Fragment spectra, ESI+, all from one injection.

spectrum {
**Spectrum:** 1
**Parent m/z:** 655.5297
145.0614 (804) [C5H9N2O3+]
233.2271 (281) [C17H29+]
251.2362 (387) [C17H31O+]
280.2657 (999) [C18H34NO+]
284.2956 (297) [C18H38NO+]
308.2599 (772) [C19H34NO2+]
326.2700 (404) [C19H36NO3+]
395.2918 (438) [C22H39N2O4+]
413.3020 (293) [C22H41N2O5+]
634.6511 (494)
}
Ion C37H71N2O7+, likely [M+H]+ of C37H70N2O7; structure open. This scan alone may not settle the call. Estimated probability 0.93. Retention 10.0 min.
Possible structures for C37H70N2O7 [M+H]+ (probability): CC(C)CCCCCCCCCCCC(=O)OC(CCCCCCCCCCCC(C)C)CC(=O)NCC(=O)NC(CO)C(=O)O (30%); NAGlySer 15:0/17:0, CCCCCCCCCCCCCCC(=O)OC(CCCCCCCC)CCCCCCCC(=O)NCC(=O)NC(CO)C(=O)O (3%); something else (67%)

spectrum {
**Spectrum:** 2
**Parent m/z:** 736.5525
419.2573 (129) [C26H36NaO3+]
436.2860 (100) [C26H39NNaO3+]
677.5151 (59)
697.4853 (95)
698.4891 (61)
699.4904 (115)
718.5421 (177) [C44H73NNaO5+ loss of H2O]
719.5514 (106)
734.5357 (324)
736.5524 (999) [C44H75NNaO6+ precursor]
}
Ion C44H75NNaO6+, likely [M+Na]+ of C44H75NO6; structure open. This scan alone may not settle the call. Estimated probability 0.80. Retention 10.1 min.

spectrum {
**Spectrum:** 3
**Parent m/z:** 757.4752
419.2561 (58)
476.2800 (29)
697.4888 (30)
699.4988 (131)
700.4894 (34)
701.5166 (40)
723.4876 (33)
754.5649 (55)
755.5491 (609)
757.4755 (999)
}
Tentative composition C44H71KNaO6+. Another ion of the same compound would help confirm this. Retention 10.1 min.

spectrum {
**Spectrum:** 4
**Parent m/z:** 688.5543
158.0811 (87) [C7H12NO3+]
161.1320 (70) [C12H17+]
215.1805 (106) [C16H23+]
229.1584 (62) [C16H21O+]
304.1914 (53) [C18H26NO3+]
321.2581 (151) [C24H33+]
339.2691 (315) [C24H35O+]
340.2733 (83)
414.3021 (999) [C26H40NO3+]
415.3044 (301)
}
Tentatively CCCCCCCCCCCCCCCC(=O)OC1CCC2(C)C(CCC3C2CC(O)C2(C)C(C(C)CCC(=O)NCC(=O)O)CCC32)C1 or a related isomer (C42H73NO6, [M+H]+). Estimated probability 0.60. Retention 10.2 min.
Possible structures for C42H73NO6 [M+H]+ (probability): CCCCCCCCCCCCCCCC(=O)OC1CCC2(C)C(CCC3C2CC(O)C2(C)C(C(C)CCC(=O)NCC(=O)O)CCC32)C1 (60%); CCCCCCCCCCCCCCCC(=O)OC1CC2C(CCC3CC(O)CCC32C)C2CCC(C(C)CCC(=O)NCC(=O)O)C12C (in silico) (3%); something else (37%)

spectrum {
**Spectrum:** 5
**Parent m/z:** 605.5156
321.2451 (53) [C20H33O3+]
323.2568 (318)
324.2617 (37)
557.4937 (19) [C35H66NaO3+ loss of CH4O2]
602.5297 (33)
603.4434 (75)
603.5025 (103)
605.5147 (999) [C36H70NaO5+ precursor]
}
Ion C36H70NaO5+, likely [M+Na]+ of C36H70O5; structure open. Another ion of the same compound would help confirm this. Estimated probability 0.81. Retention 10.2 min.

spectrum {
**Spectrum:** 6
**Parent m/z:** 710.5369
158.0809 (58) [C7H12NO3+]
201.1639 (47) [C15H21+]
215.1794 (68) [C16H23+]
229.1585 (59) [C16H21O+]
304.1924 (53) [C18H26NO3+]
321.2598 (126) [C24H33+]
339.2699 (278) [C24H35O+]
414.3024 (880) [C26H40NO3+]
415.3061 (143)
710.5369 (999) [C42H73NNaO6+ precursor]
}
Tentatively CCCCCCCCCCCCCCCC(=O)OC1CCC2(C)C(CCC3C2CC(O)C2(C)C(C(C)CCC(=O)NCC(=O)O)CCC32)C1 or a related isomer (C42H73NO6, [M+Na]+). Another ion of the same compound would help confirm this. Estimated probability 0.52. Retention 10.2 min.

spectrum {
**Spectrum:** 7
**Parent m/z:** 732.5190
339.2705 (48) [C24H35O+]
414.3044 (240)
415.3018 (90)
436.2837 (52)
454.2928 (159)
476.2733 (108) [C28H39NNaO4+]
661.5214 (80)
719.5446 (42)
730.4276 (46)
732.5193 (999) [C44H71NNaO6+ precursor]
}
Ion C44H71NNaO6+, likely [M+Na]+ of C44H71NO6; structure open. Another ion of the same compound would help confirm this. Estimated probability 0.74. Retention 10.3 min.

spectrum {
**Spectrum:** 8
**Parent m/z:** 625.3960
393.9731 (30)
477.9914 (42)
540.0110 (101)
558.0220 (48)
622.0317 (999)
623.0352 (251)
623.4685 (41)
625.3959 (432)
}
Tentative composition C32H58NaO10+. Another ion of the same compound would help confirm this. Much of the strong signal is not assigned to this ion. Retention 10.3 min.

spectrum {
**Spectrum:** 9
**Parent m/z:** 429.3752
149.0982 (75)
163.1113 (80) [C11H15O+]
164.0838 (145)
165.0911 (999) [C10H13O2+]
166.0942 (102)
177.0917 (145) [C11H13O2+]
205.1220 (80) [C13H17O2+]
233.1519 (72) [C15H21O2+]
427.3039 (121)
429.3730 (95) [C29H49O2+ precursor]
}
Ion C29H49O2+, likely [M+H]+ of C29H48O2; structure open. Estimated probability 0.72. Retention 10.3 min.
Possible structures for C29H48O2 [M+H]+ (probability): C=C(C)CCCC(C)CCCC(C)CCCC1(C)CCc2c(C)c(O)c(C)c(C)c2O1 (30%); C=C(C)C(CCC(C)CCCC(C)C)CCC1(C)CCc2c(C)c(O)c(C)c(C)c2O1 (3%); something else (67%)

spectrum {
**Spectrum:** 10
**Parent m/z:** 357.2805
119.0869 (751) [C9H11+]
121.0654 (764) [C8H9O+]
133.1007 (818)
135.1170 (999) [C10H15+]
147.1167 (583) [C11H15+]
149.1309 (610) [C11H17+]
201.1647 (865) [C15H21+]
215.1795 (885) [C16H23+]
355.2858 (677)
357.2775 (925) [C24H37O2+ precursor]
}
Tentative composition C24H37O2+. Estimated probability 0.78. Retention 10.3 min.

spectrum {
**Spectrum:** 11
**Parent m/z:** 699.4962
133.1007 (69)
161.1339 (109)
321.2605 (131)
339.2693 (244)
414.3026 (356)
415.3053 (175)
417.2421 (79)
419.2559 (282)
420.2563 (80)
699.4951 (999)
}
No confident formula. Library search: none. Retention 10.3 min.

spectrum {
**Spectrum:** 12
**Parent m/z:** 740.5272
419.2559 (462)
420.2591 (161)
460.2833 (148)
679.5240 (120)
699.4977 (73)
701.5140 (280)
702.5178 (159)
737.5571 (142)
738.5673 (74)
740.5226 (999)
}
Tentative formulas, best first: C41H75NO8P+ (score 0.10, explains 75%). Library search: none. Retention 10.5 min.

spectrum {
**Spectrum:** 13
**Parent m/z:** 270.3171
100.0809 (55)
102.1313 (42)
158.1891 (42) [C10H24N+]
184.2018 (48)
186.2219 (406) [C12H28N+ loss of C6H12]
254.2496 (73)
270.3168 (999) [C18H40N+ precursor]
}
Ion formula C18H40N+; adduct and structure open. Likely class: Organonitrogen compounds. This scan alone may not settle the call. Estimated probability 0.98. Retention 10.5 min.

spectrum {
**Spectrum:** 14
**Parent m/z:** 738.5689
454.2961 (33) [C26H41NNaO4+]
663.5363 (23)
664.5392 (15)
675.4979 (42)
676.5021 (27)
679.5333 (40) [C44H71O5+ loss of H6NNaO]
701.5157 (177)
702.5162 (80)
720.5580 (15) [C44H75NNaO5+ loss of H2O]
738.5682 (999) [C44H77NNaO6+ precursor]
}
Tentative composition C44H77NNaO6+. Likely class: Steroids and steroid derivatives. Another ion of the same compound would help confirm this. Estimated probability 0.85. Retention 10.8 min.

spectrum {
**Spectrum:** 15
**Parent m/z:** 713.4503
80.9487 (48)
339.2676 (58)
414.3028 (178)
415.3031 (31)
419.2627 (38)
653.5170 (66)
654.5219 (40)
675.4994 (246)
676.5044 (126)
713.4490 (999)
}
Tentative composition C36H66NaO12+. Another ion of the same compound would help confirm this. Retention 10.8 min.

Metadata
Source: Homo sapiens
Instrument: maXis
Preparation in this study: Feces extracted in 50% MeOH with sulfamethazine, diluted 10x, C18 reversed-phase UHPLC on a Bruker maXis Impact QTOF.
Run details: clinical group: HIV infection with opioid and methamphetamine addiction; material: feces; treatment: with buffer; extract: 50% methanol; method: C18 RP-UHPLC, Bruker maXis Impact
Data set: SEED - HNRC MIBI HIV fecal samples 04042019
MassIVE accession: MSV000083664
